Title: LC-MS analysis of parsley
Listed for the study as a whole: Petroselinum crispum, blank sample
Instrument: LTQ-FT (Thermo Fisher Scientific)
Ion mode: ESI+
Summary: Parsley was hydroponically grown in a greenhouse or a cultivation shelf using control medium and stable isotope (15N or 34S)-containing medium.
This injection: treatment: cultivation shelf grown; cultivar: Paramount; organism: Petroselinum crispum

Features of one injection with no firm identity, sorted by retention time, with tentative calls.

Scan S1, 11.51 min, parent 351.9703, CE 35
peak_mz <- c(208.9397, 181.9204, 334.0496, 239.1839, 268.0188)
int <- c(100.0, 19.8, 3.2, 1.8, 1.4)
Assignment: Likely inorganic or metal-containing ion. (p = 0.65)

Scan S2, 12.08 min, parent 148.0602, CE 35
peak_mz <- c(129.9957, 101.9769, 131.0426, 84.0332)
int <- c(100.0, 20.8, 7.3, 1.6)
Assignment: Ion formula probably C5H10NO4+. Much of the strong signal is not assigned to this ion. The spectrum may be mixed.

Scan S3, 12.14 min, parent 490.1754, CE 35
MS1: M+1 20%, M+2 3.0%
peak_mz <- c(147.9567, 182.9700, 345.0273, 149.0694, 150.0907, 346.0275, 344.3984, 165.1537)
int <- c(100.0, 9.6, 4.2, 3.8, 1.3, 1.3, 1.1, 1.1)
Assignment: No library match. No confident formula.

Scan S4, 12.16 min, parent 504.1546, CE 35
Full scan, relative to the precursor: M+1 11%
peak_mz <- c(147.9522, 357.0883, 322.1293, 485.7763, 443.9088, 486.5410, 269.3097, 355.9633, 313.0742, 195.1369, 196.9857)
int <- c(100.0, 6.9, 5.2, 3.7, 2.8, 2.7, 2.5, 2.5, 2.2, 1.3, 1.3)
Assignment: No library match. No confident formula.

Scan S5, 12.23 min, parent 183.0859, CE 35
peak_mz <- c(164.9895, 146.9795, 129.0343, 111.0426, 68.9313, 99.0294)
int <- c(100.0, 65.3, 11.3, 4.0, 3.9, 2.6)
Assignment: The ion is C6H15O6+. A better scan would help confirm this. Much of the strong signal is not assigned to this ion. The spectrum may be mixed.

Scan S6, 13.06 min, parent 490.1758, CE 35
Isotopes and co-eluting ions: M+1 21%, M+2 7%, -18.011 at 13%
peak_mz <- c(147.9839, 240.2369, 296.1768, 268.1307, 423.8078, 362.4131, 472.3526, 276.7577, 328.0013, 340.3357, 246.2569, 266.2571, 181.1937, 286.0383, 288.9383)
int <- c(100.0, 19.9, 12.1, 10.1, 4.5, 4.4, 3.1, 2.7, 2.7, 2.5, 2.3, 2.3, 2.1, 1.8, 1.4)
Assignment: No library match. Tentative formulas, best first: C21H34NO8P2+, score 0.42.

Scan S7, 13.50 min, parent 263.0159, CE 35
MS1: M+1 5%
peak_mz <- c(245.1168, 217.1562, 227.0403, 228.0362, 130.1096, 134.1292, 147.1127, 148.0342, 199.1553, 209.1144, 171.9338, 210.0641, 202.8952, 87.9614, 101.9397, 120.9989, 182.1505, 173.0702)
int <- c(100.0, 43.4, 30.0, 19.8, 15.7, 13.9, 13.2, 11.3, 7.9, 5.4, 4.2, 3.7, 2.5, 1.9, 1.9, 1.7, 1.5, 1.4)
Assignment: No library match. No confident formula. Neutral losses: HCl to 227.0403.

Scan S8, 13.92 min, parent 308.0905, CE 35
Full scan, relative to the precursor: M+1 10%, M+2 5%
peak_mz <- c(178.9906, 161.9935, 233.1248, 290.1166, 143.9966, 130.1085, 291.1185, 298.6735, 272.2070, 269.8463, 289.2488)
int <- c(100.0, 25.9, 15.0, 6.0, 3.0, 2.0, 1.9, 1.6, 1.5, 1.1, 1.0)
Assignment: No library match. Tentative formulas, best first: C10H18N3O6S+, score 0.51. Top candidate: [M+H]+ of C10H17N3O6S.

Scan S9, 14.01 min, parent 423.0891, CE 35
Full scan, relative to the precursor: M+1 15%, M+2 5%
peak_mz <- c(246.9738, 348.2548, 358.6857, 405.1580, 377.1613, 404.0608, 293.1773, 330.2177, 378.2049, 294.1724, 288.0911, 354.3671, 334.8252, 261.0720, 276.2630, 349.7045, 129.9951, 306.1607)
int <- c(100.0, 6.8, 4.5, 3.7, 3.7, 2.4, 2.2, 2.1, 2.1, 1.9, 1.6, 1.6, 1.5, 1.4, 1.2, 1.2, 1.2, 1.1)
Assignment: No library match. Tentative formulas, best first: C15H23N2O8S2+, score 0.09.

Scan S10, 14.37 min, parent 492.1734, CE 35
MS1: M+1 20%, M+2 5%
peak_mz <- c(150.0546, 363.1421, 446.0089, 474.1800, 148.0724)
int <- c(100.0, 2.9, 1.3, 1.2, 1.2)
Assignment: Tentatively CCn1cc(C(=O)O)c(=O)c2cc(F)c(N3CCN(c4ccccc4OC)CC3)c(OC(F)F)c21 (C24H24F3N3O5, [M+H]+). A better scan would help confirm this. (p = 0.54).
Annotated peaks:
- 150.0546 C8H8NO2+
Candidates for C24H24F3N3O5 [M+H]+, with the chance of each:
- CCn1cc(C(=O)O)c(=O)c2cc(F)c(N3CCN(c4ccccc4OC)CC3)c(OC(F)F)c21: 0.54
- not listed: 0.46

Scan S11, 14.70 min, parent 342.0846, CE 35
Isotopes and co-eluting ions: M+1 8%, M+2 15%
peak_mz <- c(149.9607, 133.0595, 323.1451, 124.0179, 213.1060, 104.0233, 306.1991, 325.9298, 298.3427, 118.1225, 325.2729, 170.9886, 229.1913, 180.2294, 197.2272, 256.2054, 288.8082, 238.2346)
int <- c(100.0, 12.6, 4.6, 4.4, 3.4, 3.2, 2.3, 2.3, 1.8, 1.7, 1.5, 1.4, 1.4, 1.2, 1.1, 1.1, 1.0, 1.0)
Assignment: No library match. Tentative formulas, best first: C9H23NNaO7P2+, score 0.24.

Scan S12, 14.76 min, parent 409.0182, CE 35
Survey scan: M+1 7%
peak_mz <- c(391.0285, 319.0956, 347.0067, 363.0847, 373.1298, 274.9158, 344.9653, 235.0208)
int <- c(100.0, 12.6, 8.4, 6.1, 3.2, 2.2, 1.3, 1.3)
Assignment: Likely inorganic or metal-containing ion. A better scan would help confirm this. (p = 0.78)

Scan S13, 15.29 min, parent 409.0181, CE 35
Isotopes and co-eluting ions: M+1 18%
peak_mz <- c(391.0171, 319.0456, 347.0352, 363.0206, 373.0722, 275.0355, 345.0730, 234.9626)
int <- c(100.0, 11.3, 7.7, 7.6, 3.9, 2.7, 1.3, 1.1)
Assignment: Likely inorganic or metal-containing ion. A better scan would help confirm this. (p = 0.78)

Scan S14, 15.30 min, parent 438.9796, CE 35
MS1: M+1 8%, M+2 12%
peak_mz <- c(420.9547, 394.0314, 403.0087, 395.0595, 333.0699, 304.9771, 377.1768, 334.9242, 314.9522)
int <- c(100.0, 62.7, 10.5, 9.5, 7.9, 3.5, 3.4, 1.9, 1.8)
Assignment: Likely inorganic or metal-containing ion. (p = 0.80)

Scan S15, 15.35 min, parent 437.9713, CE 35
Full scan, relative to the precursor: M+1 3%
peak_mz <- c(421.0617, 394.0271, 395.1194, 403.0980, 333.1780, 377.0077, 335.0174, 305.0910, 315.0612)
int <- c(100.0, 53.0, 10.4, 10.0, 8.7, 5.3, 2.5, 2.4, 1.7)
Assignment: Likely inorganic or metal-containing ion. A better scan would help confirm this. (p = 0.78)

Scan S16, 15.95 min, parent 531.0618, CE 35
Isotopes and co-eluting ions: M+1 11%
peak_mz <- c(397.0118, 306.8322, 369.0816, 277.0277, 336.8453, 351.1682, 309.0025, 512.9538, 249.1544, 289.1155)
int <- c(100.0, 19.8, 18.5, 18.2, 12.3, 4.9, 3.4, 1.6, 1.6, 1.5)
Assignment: Likely inorganic or metal-containing ion. A better scan would help confirm this. (p = 0.78)

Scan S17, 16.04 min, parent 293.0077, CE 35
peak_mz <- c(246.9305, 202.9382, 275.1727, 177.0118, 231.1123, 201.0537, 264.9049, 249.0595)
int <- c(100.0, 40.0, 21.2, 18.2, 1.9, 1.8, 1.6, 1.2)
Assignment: Likely inorganic or metal-containing ion. A better scan would help confirm this. (p = 0.78)

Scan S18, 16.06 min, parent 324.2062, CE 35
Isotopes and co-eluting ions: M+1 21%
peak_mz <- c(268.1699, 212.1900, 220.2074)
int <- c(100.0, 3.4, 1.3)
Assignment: Ion formula probably C20H26N3O+. A better scan would help confirm this. (p = 0.88).
Annotated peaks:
- 268.1699 C18H22NO+

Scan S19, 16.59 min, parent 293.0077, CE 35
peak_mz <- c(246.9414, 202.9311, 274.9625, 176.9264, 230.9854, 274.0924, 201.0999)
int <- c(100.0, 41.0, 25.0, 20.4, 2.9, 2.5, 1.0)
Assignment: Likely inorganic or metal-containing ion. (p = 0.65)

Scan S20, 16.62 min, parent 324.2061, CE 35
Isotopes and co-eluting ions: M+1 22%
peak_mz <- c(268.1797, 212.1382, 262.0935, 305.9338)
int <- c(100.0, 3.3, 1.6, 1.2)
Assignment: Ion formula probably C20H26N3O+. A better scan would help confirm this. (p = 0.77).
Annotated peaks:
- 268.1797 C17H22N3+

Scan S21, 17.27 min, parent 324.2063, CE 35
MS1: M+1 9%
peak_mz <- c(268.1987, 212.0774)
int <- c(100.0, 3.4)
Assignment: The ion is C20H26N3O+. A better scan would help confirm this. Much of the strong signal is not assigned to this ion.

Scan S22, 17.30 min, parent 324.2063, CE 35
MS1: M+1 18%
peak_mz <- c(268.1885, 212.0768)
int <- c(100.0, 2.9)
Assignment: The ion is C20H26N3O+. A better scan would help confirm this. Much of the strong signal is not assigned to this ion.

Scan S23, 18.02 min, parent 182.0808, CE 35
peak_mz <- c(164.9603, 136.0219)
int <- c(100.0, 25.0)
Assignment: Ion formula probably C9H12NO3+. A better scan would help confirm this. Much of the strong signal is not assigned to this ion. The spectrum may be mixed.

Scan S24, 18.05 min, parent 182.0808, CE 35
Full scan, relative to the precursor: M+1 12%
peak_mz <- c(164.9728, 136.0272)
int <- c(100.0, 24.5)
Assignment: Ion formula probably C9H12NO3+. A better scan would help confirm this. Much of the strong signal is not assigned to this ion.

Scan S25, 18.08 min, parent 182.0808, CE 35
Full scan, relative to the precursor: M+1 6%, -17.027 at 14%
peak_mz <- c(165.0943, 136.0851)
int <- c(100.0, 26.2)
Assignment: Ion formula probably C9H12NO3+. A better scan would help confirm this. Much of the strong signal is not assigned to this ion.
